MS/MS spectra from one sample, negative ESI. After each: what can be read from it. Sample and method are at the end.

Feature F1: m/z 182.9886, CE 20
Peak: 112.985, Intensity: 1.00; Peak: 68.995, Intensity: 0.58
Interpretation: Tentative composition C3HF6O2-. (p = 0.83). RT = 16.4 min.
Peak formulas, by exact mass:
68.995: CF3-
112.985: C2F3O2- (loss of CHF3)

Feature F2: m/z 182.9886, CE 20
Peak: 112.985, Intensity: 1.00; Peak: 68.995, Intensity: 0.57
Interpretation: Tentative composition C3HF6O2-. (p = 0.83). RT = 16.5 min.
Peak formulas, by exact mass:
68.995: CF3-
112.985: C2F3O2- (loss of CHF3)

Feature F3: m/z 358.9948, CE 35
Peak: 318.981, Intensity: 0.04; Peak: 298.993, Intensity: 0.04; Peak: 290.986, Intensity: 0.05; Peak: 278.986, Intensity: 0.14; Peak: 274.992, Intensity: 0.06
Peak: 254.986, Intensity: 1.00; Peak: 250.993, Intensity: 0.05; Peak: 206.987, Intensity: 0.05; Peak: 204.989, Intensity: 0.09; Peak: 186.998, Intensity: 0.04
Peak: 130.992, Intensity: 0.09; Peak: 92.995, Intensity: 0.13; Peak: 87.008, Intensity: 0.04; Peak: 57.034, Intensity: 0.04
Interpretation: Candidate ion formulas, none certain: C15H7ClF3O5-, score 0.22. RT = 16.6 min

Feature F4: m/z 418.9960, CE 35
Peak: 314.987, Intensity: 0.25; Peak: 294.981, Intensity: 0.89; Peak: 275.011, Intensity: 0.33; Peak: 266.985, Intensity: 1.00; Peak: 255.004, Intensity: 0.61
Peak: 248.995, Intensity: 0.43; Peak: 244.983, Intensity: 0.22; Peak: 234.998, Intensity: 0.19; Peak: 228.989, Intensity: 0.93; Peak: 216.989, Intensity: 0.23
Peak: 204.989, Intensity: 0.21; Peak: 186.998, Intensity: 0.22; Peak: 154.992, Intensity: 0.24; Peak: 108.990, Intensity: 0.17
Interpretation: Unassigned. The spectrum may be mixed. RT = 16.6 min

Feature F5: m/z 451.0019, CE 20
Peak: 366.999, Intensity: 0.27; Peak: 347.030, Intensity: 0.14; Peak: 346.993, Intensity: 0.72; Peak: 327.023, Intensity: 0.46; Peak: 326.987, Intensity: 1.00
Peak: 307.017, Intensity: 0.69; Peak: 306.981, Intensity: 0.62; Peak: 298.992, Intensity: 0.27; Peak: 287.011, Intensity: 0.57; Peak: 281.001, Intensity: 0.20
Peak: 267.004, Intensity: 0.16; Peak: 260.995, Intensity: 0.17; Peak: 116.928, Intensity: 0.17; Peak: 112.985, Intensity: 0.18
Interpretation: Unassigned. RT = 16.6 min

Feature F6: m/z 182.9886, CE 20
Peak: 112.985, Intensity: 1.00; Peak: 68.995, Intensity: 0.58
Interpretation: Composition C3HF6O2-; not identified further. (p = 0.92). RT = 16.6 min.
Peak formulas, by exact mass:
68.995: CF3-
112.985: C2F3O2- (loss of CHF3)

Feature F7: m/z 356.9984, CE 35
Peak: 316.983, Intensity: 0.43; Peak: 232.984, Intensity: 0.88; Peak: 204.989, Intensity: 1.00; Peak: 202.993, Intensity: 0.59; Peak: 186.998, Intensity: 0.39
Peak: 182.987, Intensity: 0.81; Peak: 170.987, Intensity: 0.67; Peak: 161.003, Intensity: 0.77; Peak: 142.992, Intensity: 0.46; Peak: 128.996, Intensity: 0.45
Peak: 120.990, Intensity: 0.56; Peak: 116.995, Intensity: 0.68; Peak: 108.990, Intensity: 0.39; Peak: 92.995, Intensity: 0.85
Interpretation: Unknown. RT = 16.6 min

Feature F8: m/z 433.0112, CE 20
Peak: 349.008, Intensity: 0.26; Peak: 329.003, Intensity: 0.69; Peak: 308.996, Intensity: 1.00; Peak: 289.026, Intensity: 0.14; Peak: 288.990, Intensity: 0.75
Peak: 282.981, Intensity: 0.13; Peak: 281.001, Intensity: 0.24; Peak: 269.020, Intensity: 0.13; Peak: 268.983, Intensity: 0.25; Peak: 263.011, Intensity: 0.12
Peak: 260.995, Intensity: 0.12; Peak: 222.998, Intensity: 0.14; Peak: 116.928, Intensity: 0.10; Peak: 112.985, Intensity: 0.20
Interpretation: No annotation. RT = 16.6 min

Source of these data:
Sample origin: Homo sapiens
Instrument: Thermo Orbitrap Fusion Lumos Tribrid
Preparation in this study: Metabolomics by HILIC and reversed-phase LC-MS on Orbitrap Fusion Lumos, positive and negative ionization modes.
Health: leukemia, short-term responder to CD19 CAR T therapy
Method: reversed-phase negative mode
Treatment: untreated control
Material: CAR-T cells
Study: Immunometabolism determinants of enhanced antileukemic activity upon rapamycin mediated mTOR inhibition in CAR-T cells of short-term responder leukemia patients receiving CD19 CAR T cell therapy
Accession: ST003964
